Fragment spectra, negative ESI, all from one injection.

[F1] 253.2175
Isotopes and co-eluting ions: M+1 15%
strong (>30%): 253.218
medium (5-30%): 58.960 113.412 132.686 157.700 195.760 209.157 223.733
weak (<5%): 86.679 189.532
Ion formula C16H29O2-; adduct and structure open. A better scan would help confirm this. Observed at 404 s. Collision energy 77.

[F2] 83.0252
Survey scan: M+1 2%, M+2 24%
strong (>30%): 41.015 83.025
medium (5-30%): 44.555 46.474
Ion formula C3H3N2O-; adduct and structure open. A better scan would help confirm this. Observed at 403 s. Collision energy 77.
Candidates for C3H4N2O [M-H]-, with the chance of each: 1,3-Dihydroimidazol-2-one, O=c1[nH]cc[nH]1, p=0.26; 4H-1,3-oxazol-5-imine, N=C1CN=CO1, p=0.05; Cyanoacetamide, N#CCC(N)=O, p=0.04; none of these, p=0.65

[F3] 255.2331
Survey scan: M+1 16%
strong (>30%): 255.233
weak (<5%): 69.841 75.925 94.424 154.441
Tentative composition C16H31O2-. A better scan would help confirm this. Observed at 402 s. Collision energy 77.

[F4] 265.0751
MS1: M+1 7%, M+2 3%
strong (>30%): 59.014 [C2H3O2-] 121.089
medium (5-30%): 239.698
C10H17O6S-; most likely C10H18O6S as [M-H]-. No structure assigned. A better scan would help confirm this. Observed at 404 s. Collision energy 77.

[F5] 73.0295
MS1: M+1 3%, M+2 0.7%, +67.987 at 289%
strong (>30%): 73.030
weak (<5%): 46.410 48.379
Ion formula C3H5O2-; adduct and structure open. A better scan would help confirm this. Observed at 402 s. Collision energy 77.

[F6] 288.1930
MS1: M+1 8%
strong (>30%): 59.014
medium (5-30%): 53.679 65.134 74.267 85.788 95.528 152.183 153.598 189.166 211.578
Tentative composition C13H26N3O4-. Some main peaks are unassigned, so the spectrum may be mixed. Observed at 404 s. Collision energy 77.

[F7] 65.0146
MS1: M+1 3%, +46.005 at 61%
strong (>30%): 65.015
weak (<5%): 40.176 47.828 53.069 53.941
Tentative composition C3HN2-. A better scan would help confirm this. Observed at 404 s. Collision energy 77.

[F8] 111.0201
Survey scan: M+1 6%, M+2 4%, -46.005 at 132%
strong (>30%): 41.999 [CNO- (C3H3NO lost)] 111.020 [C4H3N2O2- precursor]
medium (5-30%): 47.247 75.148
Ion formula C4H3N2O2-; adduct and structure open. A better scan would help confirm this. Observed at 403 s. Collision energy 77.

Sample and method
Mass spectrometer: Thermo Orbitrap Exploris 240
Sample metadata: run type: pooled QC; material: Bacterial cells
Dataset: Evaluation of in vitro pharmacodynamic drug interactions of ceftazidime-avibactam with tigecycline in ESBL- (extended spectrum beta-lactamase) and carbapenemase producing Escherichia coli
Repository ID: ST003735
